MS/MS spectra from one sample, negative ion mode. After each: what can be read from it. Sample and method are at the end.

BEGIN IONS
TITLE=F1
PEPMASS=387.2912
117.0342 12 C8H5O-
118.0405 15
119.0489 13
145.0294 49 C9H5O2-
163.0400 11 C9H7O3-
330.7732 6
387.2887 100 C25H39O3- (precursor)
END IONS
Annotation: Likely Hexadecyl 3-(4-hydroxyphenyl)prop-2-enoate, CCCCCCCCCCCCCCCCOC(=O)C=Cc1ccc(O)cc1 or a close isomer (C25H40O3, [M-H]-). Likely class: Cinnamic acids and derivatives. Estimated probability 0.73. RT = 560 s Collision energy 30.
Possible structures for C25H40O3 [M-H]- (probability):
- Hexadecyl 3-(4-hydroxyphenyl)prop-2-enoate, CCCCCCCCCCCCCCCCOC(=O)C=Cc1ccc(O)cc1 0.73
- octyl 3-(4-octoxyphenyl)prop-2-enoate, CCCCCCCCOC(=O)C=Cc1ccc(OCCCCCCCC)cc1 0.03
- other 0.24

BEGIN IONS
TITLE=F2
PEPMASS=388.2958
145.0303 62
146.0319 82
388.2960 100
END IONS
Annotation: Best ion formula, uncertain: C25H39O3-. What was isolated is the M+1 isotope of that ion. RT = 560 s Collision energy 30.

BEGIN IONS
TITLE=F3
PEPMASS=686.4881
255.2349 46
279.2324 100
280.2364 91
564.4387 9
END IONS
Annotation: The ion is C38H70O8P-. What was isolated is the M+1 isotope of that ion. RT = 562 s Collision energy 30.

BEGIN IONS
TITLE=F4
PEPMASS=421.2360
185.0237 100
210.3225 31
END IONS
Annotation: Best ion formula, uncertain: C20H38O7P-. This scan alone may not settle the call. RT = 567 s Collision energy 30.

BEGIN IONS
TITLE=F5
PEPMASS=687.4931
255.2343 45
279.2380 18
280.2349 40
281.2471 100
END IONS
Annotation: Best ion formula, uncertain: C38H70O8P-. What was isolated is the M+2 isotope of that ion. RT = 568 s Collision energy 30.

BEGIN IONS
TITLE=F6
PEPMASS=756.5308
530.4520 33
530.4652 33
648.5582 16
710.5231 100 C40H72NO9-
END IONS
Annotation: Best ion formula, uncertain: C41H74NO11-. This scan alone may not settle the call. Estimated probability 0.75. RT = 569 s Collision energy 30.

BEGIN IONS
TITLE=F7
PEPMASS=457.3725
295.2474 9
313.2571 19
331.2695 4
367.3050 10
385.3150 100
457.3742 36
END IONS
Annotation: Candidate ion formulas, none certain: C27H53O3S- (score 0.52, explains 91%). Top candidate: [M-H]- of C27H54O3S. Assuming C27H53O3S-: main product ions: 385.3150 C23H45O2S-, 367.3050 C23H43OS-, 313.2571 C19H37OS-, 295.2474 C19H35S-. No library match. RT = 571 s Collision energy 30.

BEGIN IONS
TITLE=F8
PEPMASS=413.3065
117.0348 31 C8H5O-
145.0293 75 C9H5O2-
413.3068 100 C27H41O3- (precursor)
END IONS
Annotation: C27H41O3-; most likely C27H42O3 as [M-H]-. No structure assigned. Likely class: Cinnamic acids and derivatives. Estimated probability 0.87. RT = 572 s Collision energy 30.
Possible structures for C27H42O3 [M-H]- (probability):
- [(Z)-octadec-9-enyl] (E)-3-(4-hydroxyphenyl)prop-2-enoate, CCCCCCCCC=CCCCCCCCCOC(=O)C=Cc1ccc(O)cc1 0.13
- other 0.87

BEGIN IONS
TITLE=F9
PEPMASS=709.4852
275.1993 20
279.2337 100 C18H31O2-
709.4875 24 C40H70O8P- (precursor)
END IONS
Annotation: Likely CCCCCC=CCC=CCCCCCCCC(=O)OCC(COP(=O)(O)OC)OC(=O)CCCCCCCC=CCC=CCCCCC or a close isomer (C40H71O8P, [M-H]-). Likely class: Glycerophospholipids. Estimated probability 0.72. RT = 574 s Collision energy 30.
Possible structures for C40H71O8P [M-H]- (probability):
- CCCCCC=CCC=CCCCCCCCC(=O)OCC(COP(=O)(O)OC)OC(=O)CCCCCCCC=CCC=CCCCCC 0.06
- CCCCC=CCC=CCCCCCCCC(=O)OCC(COP(=O)(O)OCC)OC(=O)CCCCCCCC=CCC=CCCCCC 0.06
- CCCC=CCC=CCCCCCCCC(=O)OCC(COP(=O)(O)OCCC)OC(=O)CCCCCCCC=CCC=CCCCCC 0.04
- other 0.84

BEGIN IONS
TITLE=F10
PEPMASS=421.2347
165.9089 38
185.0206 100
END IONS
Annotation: Best ion formula, uncertain: C20H38O7P-. This scan alone may not settle the call. RT = 577 s Collision energy 30.

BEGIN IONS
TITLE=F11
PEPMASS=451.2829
283.2650 100 C18H35O2-
333.6895 6
END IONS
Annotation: Tentatively CCCCCCCCCCCCCCCCCC(=O)OCC(O)COP(=O)(O)OC or a related isomer (C22H45O7P, [M-H]-). This scan alone may not settle the call. Estimated probability 0.64. RT = 581 s Collision energy 30.
Possible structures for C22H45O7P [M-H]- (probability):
- CCCCCCCCCCCCCCCCCC(=O)OCC(O)COP(=O)(O)OC 0.64
- other 0.36

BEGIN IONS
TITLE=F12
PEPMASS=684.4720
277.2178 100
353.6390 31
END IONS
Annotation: Likely the lipid PA 35:3 (C38H69O8P, [M-H]-). What was isolated is the M+1 isotope of that ion. Estimated probability 0.79. RT = 583 s Collision energy 30.

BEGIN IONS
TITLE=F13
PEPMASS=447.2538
177.0829 9
279.2337 100 C18H31O2-
368.7176 9
END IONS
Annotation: Tentatively CCCCCC=CCC=CCCCCCCCC(=O)OCC(O)COP(=O)(O)OC or a related isomer (C22H41O7P, [M-H]-). Likely class: Glycerophospholipids. This scan alone may not settle the call. Estimated probability 0.51. RT = 584 s Collision energy 30.
Possible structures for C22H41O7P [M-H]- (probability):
- CCCCCC=CCC=CCCCCCCCC(=O)OCC(O)COP(=O)(O)OC 0.51
- CCCCCC=CCC=CCCCCCCCC(=O)OC(CO)COP(=O)(O)OC (in silico) 0.05
- other 0.44

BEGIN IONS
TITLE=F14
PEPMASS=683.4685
255.2325 33 C16H31O2-
277.2177 100 C18H29O2-
423.2515 11 C20H40O7P-
END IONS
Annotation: C38H68O8P-; most likely C38H69O8P as [M-H]-. No structure assigned. Likely class: Glycerophospholipids. Estimated probability 0.98. RT = 586 s Collision energy 30.
Possible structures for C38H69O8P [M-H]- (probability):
- CCCCCC=CCC=CCC=CCCCCC(=O)OC(COC(=O)CCCCCCCCCCCCCCC)COP(=O)(O)OC (in silico) 0.10
- CCC=CCC=CCC=CCCCCCCCC(=O)OCC(COP(=O)(O)OC)OC(=O)CCCCCCCCCCCCCCC (in silico) 0.07
- other 0.83

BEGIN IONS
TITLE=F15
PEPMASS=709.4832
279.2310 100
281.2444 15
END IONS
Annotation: Best ion formula, uncertain: C40H70O8P-. This scan alone may not settle the call. RT = 586 s Collision energy 30.

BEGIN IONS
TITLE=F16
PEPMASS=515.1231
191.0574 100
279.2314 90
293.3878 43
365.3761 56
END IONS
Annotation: The ion is C25H23O12-. This scan alone may not settle the call. Much of the strong signal is not assigned to this ion. RT = 587 s Collision energy 30.

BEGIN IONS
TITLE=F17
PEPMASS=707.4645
277.2170 100 C18H29O2-
279.2366 53
707.4656 23 C38H69NaO8P- (precursor)
END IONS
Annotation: Likely CCCCCC=CCC=CCCCCCCCC(=O)OC(COC(=O)CCCCCCCCCCCCCCC)COP(=O)(O)OC or a close isomer (C38H71O8P, [M+Na-2H]-). Likely class: Glycerophospholipids. Another ion of the same compound would help confirm this. Estimated probability 0.90. RT = 589 s Collision energy 30.

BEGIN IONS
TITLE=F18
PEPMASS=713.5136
279.2333 100 C18H31O2-
283.2635 67 C18H35O2-
END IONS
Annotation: [M-H]- of PA 37:2, C40H75O8P. Estimated probability 0.98. RT = 590 s Collision energy 30.

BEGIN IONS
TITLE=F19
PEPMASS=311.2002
149.0978 100 C10H13O-
183.0114 23
END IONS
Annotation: C21H27O2-; most likely C21H28O2 as [M-H]-. No structure assigned. Likely class: Benzene and substituted derivatives. Estimated probability 0.78. RT = 590 s Collision energy 30.
Possible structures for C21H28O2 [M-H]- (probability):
- 2-[(3,5-diethyl-2-hydroxyphenyl)methyl]-4,6-diethylphenol, CCc1cc(CC)c(O)c(Cc2cc(CC)cc(CC)c2O)c1 0.10
- Cc1cc(Cc2cc(C)c(C(C)C)cc2O)c(O)cc1C(C)C 0.07
- 2-tert-butyl-6-[(3-tert-butyl-2-hydroxyphenyl)methyl]phenol, CC(C)(C)c1cccc(Cc2cccc(C(C)(C)C)c2O)c1O 0.06
- 4-tert-butyl-2-[(5-tert-butyl-2-hydroxyphenyl)methyl]phenol, CC(C)(C)c1ccc(O)c(Cc2cc(C(C)(C)C)ccc2O)c1 0.06
- other 0.71

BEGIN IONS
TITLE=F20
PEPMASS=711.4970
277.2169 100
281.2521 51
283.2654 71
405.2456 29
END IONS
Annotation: C40H72O8P-; most likely C40H73O8P as [M-H]-. No structure assigned. RT = 592 s Collision energy 30.

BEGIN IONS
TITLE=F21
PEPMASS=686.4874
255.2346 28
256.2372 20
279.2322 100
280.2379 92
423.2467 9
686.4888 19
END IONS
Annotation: The ion is C38H70O8P-. What was isolated is the M+1 isotope of that ion. RT = 592 s Collision energy 30.

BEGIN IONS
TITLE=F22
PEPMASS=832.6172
261.6465 10
786.6093 100 C44H84NO10-
END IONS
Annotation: The ion is C45H86NO12-. This scan alone may not settle the call. Estimated probability 0.91. The spectrum may be mixed. RT = 593 s Collision energy 30.

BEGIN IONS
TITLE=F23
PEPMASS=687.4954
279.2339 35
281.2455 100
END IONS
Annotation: Best ion formula, uncertain: C38H72O8P-. This scan alone may not settle the call. Much of the strong signal is not assigned to this ion. RT = 593 s Collision energy 30.

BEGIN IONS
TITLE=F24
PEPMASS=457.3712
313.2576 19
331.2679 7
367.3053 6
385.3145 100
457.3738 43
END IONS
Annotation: Best ion formula, uncertain: C30H49O3-. This scan alone may not settle the call. RT = 595 s Collision energy 30.

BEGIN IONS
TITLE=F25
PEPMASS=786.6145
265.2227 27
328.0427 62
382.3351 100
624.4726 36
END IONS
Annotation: Best ion formula, uncertain: C44H84NO10-. This scan alone may not settle the call. RT = 599 s Collision energy 30.

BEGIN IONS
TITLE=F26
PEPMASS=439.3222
118.0421 12 C8H6O-•
145.0295 16 C9H5O2-
439.3231 100 C29H43O3- (precursor)
END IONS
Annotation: C29H43O3-; most likely C29H44O3 as [M-H]-. No structure assigned. Likely class: Prenol lipids. Estimated probability 0.77. RT = 600 s Collision energy 30.

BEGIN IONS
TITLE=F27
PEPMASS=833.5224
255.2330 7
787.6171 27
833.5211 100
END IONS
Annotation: The ion is C43H78O13P-. This scan alone may not settle the call. RT = 602 s Collision energy 30.

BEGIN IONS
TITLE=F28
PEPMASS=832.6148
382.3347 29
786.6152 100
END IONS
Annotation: Best ion formula, uncertain: C45H86NO12-. This scan alone may not settle the call. RT = 604 s Collision energy 30.

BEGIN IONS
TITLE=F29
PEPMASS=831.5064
241.0102 9
391.2275 13 C26H31O3-
831.5050 100 C43H76O13P- (precursor)
END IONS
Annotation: C43H76O13P-; most likely C43H77O13P as [M-H]-. No structure assigned. Likely class: Glycerophospholipids. Estimated probability 1.00. RT = 605 s Collision energy 30.

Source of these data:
Organism or sample type: Ipomoea batatas
Mass spectrometer: Shimadzu LCMS-9030
Sample: method: reversed-phase C18, negative mode, Shimadzu LCMS-9030 qTOF; material: leaves; extract: 80% methanol; strain: Blesbok; number: 2; chromatography: Reversed phase; Shim pack Velox C18 (100 x 2.1 mm, 2.7 um)
Data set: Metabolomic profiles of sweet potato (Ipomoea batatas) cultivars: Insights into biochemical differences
